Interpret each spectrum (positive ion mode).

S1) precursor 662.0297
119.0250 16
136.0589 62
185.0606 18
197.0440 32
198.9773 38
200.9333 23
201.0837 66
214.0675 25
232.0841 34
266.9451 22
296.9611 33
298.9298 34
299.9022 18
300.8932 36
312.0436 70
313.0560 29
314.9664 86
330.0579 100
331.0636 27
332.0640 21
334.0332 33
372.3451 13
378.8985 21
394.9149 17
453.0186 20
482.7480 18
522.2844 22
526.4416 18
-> Best ion formula, uncertain: C15H24N5NaO17P3+. tR 284 s.
Candidates for C15H24N5O17P3 [M+Na]+, with the chance of each: 15% ADP-ribose 1''-phosphate, Nc1ncnc2c1ncn2C1OC(COP(=O)(O)OP(=O)(O)OCC2OC(OP(=O)(O)O)C(O)C2O)C(O)C1O | 9% ADP-ribose 2'-phosphate, Nc1ncnc2c1ncn2C1OC(COP(=O)(O)OP(=O)(O)OC2OC(CO)C(O)C2O)C(O)C1OP(=O)(O)O | 6% Nc1ncnc2c1ncn2C1OC(COP(=O)(O)OP(=O)(O)OCC2OC(O)C(O)C2O)C(O)C1OP(=O)(O)O | 4% Nc1ncnc2c1ncn2C1OC(COP(=O)(O)OP(=O)(O)OCC(O)C(O)C(O)C=O)C(O)C1OP(=O)(O)O | 3% Nc1ncnc2c1ncn2C1OC(COP(=O)(O)OP(=O)(O)O)C(O)C1OP(=O)(O)OCC1OC(O)C(O)C1O | 63% none of these
Peaks: 232.0841: C10H10N5O2+ | 198.9773: C5H5NaO5P+

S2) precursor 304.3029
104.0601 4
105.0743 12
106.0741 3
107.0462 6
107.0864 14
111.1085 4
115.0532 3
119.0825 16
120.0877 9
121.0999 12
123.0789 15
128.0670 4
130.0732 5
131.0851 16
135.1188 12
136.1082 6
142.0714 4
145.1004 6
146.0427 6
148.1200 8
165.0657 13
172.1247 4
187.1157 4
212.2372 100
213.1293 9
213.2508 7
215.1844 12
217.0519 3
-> Tentatively Benzododecinium, CCCCCCCCCCCC[N+](C)(C)Cc1ccccc1 or a related isomer (C21H38N, [M]+). tR 2057 s.
Candidates for C21H38N [M]+, with the chance of each: 62% Benzododecinium, CCCCCCCCCCCC[N+](C)(C)Cc1ccccc1 | 38% none of these
Peaks: 212.2372: C14H30N+ (C7H8 lost) | 131.0851: C10H11+ | 107.0864: C8H11+

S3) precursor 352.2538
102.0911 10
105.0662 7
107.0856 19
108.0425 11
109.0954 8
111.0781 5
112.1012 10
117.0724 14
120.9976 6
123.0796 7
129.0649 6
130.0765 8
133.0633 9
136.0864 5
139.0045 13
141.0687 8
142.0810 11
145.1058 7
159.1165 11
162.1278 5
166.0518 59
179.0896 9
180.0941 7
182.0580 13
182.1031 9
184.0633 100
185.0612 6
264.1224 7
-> Best ion formula, uncertain: C17H38NO4S+. tR 2048 s.

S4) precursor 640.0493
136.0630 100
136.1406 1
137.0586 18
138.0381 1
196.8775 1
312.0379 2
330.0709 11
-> Best ion formula, uncertain: C15H25N5O17P3+. This scan alone may not settle the call. tR 661 s.
Candidates for C15H24N5O17P3 [M+H]+, with the chance of each: 27% Nc1ncnc2c1ncn2C1OC(COP(=O)(O)OP(=O)(O)OCC(O)C(O)C(O)C=O)C(O)C1OP(=O)(O)O | 10% Nc1ncnc2c1ncn2C1OC(COP(=O)(OCC(O)C(O)C(O)C=O)OP(=O)(O)O)C(O)C1OP(=O)(O)O | 3% Nc1ncnc2c1ncn2C1OC(COP(=O)(OCC(O)C(O)C(C=O)OP(=O)(O)O)OP(=O)(O)O)C(O)C1O | 60% none of these
Peaks: 330.0709: C8H17N3O9P+

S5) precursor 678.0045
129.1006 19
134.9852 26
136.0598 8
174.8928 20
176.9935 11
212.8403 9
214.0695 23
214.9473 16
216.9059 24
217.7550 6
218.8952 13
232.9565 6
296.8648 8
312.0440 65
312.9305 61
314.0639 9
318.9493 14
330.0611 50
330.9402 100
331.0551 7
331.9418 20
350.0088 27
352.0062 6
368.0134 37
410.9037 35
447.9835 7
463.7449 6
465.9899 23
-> Best ion formula, uncertain: C15H24KN5O17P3+. tR 166 s.

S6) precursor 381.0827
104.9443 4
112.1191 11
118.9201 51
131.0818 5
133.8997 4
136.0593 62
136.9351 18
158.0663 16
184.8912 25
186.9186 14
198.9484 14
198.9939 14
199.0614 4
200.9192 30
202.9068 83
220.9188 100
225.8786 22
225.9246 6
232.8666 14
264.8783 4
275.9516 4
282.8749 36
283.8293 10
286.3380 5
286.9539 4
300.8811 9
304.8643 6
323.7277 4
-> Likely inorganic or metal-containing ion. tR 202 s.

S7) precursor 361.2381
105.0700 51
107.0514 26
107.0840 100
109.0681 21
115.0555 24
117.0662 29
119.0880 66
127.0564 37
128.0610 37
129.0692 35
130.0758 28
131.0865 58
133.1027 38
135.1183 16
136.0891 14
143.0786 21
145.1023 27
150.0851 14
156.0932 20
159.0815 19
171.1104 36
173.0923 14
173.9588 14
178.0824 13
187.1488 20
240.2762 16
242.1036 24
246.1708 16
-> Best ion formula, uncertain: C22H33O4+. Some main peaks are unassigned, so the spectrum may be mixed. tR 2082 s.

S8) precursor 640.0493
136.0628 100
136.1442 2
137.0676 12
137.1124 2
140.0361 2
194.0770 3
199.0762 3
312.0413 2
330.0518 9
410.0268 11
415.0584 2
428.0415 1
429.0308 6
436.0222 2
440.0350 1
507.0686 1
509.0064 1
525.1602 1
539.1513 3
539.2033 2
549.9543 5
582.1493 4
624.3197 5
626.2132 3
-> Tentatively Nc1ncnc2c1ncn2C1OC(COP(=O)(O)OP(=O)(O)OCC(O)C(O)C(O)C=O)C(O)C1OP(=O)(O)O or a related isomer (C15H24N5O17P3, [M+H]+). Class: Purine nucleotides. tR 737 s.
Candidates for C15H24N5O17P3 [M+H]+, with the chance of each: 6% Nc1ncnc2c1ncn2C1OC(COP(=O)(O)OP(=O)(O)OCC(O)C(O)C(O)C=O)C(O)C1OP(=O)(O)O | 5% Nc1ncnc2c1ncn2C1OC(COP(=O)(O)OP(=O)(O)OCC2OC(O)C(O)C2O)C(O)C1OP(=O)(O)O | 3% ADP-ribose 2'-phosphate, Nc1ncnc2c1ncn2C1OC(COP(=O)(O)OP(=O)(O)OC2OC(CO)C(O)C2O)C(O)C1OP(=O)(O)O | 86% none of these
Peaks: 429.0308: C10H14N4O13P+ | 330.0518: C9H18NO8P2+ | 136.0628: C5H6N5+

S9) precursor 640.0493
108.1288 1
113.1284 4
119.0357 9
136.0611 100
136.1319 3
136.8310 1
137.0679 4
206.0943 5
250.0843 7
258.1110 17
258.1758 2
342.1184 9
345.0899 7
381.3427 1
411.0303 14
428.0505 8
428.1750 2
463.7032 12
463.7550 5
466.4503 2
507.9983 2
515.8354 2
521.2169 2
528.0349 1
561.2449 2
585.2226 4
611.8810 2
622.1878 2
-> Best ion formula, uncertain: C15H25N5O17P3+. tR 857 s.
Candidates for C15H24N5O17P3 [M+H]+, with the chance of each: 8% ADP-ribose 1''-phosphate, Nc1ncnc2c1ncn2C1OC(COP(=O)(O)OP(=O)(O)OCC2OC(OP(=O)(O)O)C(O)C2O)C(O)C1O | 5% ADP-ribose 2'-phosphate, Nc1ncnc2c1ncn2C1OC(COP(=O)(O)OP(=O)(O)OC2OC(CO)C(O)C2O)C(O)C1OP(=O)(O)O | 87% none of these
Peaks: 428.0505: C7H21N5O10P3+ | 342.1184: C9H21N5O7P+ | 258.1110: C8H21NO6P+ | 136.0611: C4H10NO4+ | 119.0357: C5H3N4+

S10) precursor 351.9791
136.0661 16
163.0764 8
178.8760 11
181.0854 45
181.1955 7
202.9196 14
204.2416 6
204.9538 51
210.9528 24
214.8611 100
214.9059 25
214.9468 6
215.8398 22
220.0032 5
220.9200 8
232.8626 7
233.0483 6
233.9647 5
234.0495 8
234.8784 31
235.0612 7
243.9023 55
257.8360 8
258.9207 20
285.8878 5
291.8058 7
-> Likely inorganic or metal-containing ion. tR 492 s.

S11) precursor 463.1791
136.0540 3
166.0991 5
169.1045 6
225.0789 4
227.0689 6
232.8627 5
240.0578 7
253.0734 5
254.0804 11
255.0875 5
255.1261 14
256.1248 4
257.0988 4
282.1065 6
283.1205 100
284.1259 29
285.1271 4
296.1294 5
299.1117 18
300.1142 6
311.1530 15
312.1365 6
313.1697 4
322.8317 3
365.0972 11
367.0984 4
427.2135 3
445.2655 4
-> Best ion formula, uncertain: C20H27N6O5S+. This scan alone may not settle the call. tR 1256 s.
Candidates for C20H26N6O5S [M+H]+, with the chance of each: 12% CCCc1nc(C)c2c(=O)[nH]c(-c3cc(S(=O)(=O)NCCNC=O)ccc3OCC)nn12 (in silico) | 88% none of these
Peaks: 367.0984: C17H15N6O2S+ (C3H12O3 lost) | 283.1205: C15H15N4O2+ | 282.1065: C16H16N3S+ | 253.0734: C13H9N4O2+ | 227.0689: C10H7N6O+

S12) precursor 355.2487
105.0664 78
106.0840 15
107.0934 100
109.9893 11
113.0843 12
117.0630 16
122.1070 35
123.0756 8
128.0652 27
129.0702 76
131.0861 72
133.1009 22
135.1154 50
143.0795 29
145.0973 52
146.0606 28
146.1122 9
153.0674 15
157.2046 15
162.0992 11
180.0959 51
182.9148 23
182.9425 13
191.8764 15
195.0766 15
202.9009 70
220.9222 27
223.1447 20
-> Best ion formula, uncertain: C20H35O5+. Some main peaks are unassigned, so the spectrum may be mixed. tR 1671 s.

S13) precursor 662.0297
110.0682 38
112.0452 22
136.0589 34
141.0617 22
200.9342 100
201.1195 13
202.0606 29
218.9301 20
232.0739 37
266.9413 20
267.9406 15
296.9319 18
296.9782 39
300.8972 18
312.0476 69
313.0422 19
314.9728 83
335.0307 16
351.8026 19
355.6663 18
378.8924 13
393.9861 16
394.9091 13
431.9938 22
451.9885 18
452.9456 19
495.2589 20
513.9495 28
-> Best ion formula, uncertain: C15H24N5NaO17P3+. This scan alone may not settle the call. tR 229 s.
Candidates for C15H24N5O17P3 [M+Na]+, with the chance of each: 8% ADP-ribose 1''-phosphate, Nc1ncnc2c1ncn2C1OC(COP(=O)(O)OP(=O)(O)OCC2OC(OP(=O)(O)O)C(O)C2O)C(O)C1O | 6% ADP-ribose 2'-phosphate, Nc1ncnc2c1ncn2C1OC(COP(=O)(O)OP(=O)(O)OC2OC(CO)C(O)C2O)C(O)C1OP(=O)(O)O | 4% Nc1ncnc2c1ncn2C1OC(COP(=O)(O)OP(=O)(O)OP(=O)(O)OCC2OC(O)C(O)C2O)C(O)C1O | 4% Nc1ncnc2c1ncn2C1OC(COP(=O)(O)OP(=O)(O)OCC2OC(O)C(O)C2O)C(O)C1OP(=O)(O)O | 3% Nc1ncnc2c1ncn2C1OC(COP(=O)(O)OP(=O)(O)OP(=O)(O)O)C(O)C1OC1OC(CO)C(O)C1O | 75% none of these
Peaks: 394.9091: C5H6N2O13P3+ | 296.9319: C5H3N2O9P2+ | 218.9301: C3HNaO8P+ | 202.0606: C6H14NNaO3P+

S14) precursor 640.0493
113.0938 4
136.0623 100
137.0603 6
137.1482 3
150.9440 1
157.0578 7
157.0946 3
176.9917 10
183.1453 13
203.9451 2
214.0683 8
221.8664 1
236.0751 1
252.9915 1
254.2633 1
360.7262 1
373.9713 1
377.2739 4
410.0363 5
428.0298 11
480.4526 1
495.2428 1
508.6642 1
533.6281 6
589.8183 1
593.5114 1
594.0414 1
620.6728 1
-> Best ion formula, uncertain: C15H25N5O17P3+. This scan alone may not settle the call. tR 945 s.
Candidates for C15H24N5O17P3 [M+H]+, with the chance of each: 9% ADP-ribose 1''-phosphate, Nc1ncnc2c1ncn2C1OC(COP(=O)(O)OP(=O)(O)OCC2OC(OP(=O)(O)O)C(O)C2O)C(O)C1O | 3% Nc1ncnc2c1ncn2C1OC(COP(=O)(O)OP(=O)(O)OCC2OC(O)C(OP(=O)(O)O)C2O)C(O)C1O | 88% none of these
Peaks: 410.0363: C10H13N5O11P+ | 214.0683: C4H12N3O7+ | 176.9917: C4H3NO7+• | 137.0603: C8H9O2+ | 136.0623: C5H6N5+

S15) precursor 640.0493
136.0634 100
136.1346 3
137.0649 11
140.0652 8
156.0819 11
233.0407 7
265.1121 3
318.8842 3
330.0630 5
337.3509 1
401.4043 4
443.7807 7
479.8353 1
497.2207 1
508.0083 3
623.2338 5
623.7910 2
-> Tentatively Nc1ncnc2c1ncn2C1OC(COP(=O)(O)OP(=O)(O)OCC(O)C(O)C(O)C=O)C(O)C1OP(=O)(O)O or a related isomer (C15H24N5O17P3, [M+H]+). tR 824 s.
Candidates for C15H24N5O17P3 [M+H]+, with the chance of each: 6% Nc1ncnc2c1ncn2C1OC(COP(=O)(O)OP(=O)(O)OCC(O)C(O)C(O)C=O)C(O)C1OP(=O)(O)O | 5% Nc1ncnc2c1ncn2C1OC(COP(=O)(O)OP(=O)(O)OCC2OC(O)C(O)C2O)C(O)C1OP(=O)(O)O | 3% ADP-ribose 2'-phosphate, Nc1ncnc2c1ncn2C1OC(COP(=O)(O)OP(=O)(O)OC2OC(CO)C(O)C2O)C(O)C1OP(=O)(O)O | 86% none of these
Peaks: 330.0630: C8H18N3O7P2+

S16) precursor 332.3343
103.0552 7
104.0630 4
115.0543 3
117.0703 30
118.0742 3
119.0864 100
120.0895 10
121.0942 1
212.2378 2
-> Tentatively dodecyl-[(4-ethylphenyl)methyl]-dimethylazanium, CCCCCCCCCCCC[N+](C)(C)Cc1ccc(CC)cc1 or a related isomer (C23H42N, [M]+). tR 2063 s.
Candidates for C23H42N [M]+, with the chance of each: 58% dodecyl-[(4-ethylphenyl)methyl]-dimethylazanium, CCCCCCCCCCCC[N+](C)(C)Cc1ccc(CC)cc1 | 42% none of these
Peaks: 119.0864: C9H11+ | 117.0703: C9H9+ | 103.0552: C8H7+

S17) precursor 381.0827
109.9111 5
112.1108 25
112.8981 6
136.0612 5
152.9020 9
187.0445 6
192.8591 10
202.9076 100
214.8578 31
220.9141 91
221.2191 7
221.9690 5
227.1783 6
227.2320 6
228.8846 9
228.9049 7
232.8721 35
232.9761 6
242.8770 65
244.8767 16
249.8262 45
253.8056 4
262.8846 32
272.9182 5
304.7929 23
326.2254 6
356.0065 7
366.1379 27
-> Likely inorganic or metal-containing ion. tR 232 s.

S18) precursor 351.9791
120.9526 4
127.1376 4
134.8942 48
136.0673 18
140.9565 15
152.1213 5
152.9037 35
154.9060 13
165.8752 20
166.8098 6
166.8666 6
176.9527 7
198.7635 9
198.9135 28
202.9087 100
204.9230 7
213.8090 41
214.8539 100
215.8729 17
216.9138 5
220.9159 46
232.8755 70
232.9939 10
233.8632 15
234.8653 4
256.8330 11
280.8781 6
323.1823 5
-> Likely inorganic or metal-containing ion. tR 290 s.

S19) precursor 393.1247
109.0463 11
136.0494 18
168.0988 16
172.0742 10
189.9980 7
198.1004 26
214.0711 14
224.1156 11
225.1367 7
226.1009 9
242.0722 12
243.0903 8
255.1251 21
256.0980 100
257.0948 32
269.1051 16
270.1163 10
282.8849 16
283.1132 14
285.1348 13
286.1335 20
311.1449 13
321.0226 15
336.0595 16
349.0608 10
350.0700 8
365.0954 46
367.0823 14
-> Best ion formula, uncertain: C17H21N4O5S+. tR 600 s.

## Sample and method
Listed for the study as a whole: mouse, rat, dog, Homo sapiens
Mass spectrometer: 6530 QTOF
Run details: material: liver microsomes; time: 4 hours
Data set: sildenafil 5 species in vitro 4 hours data.
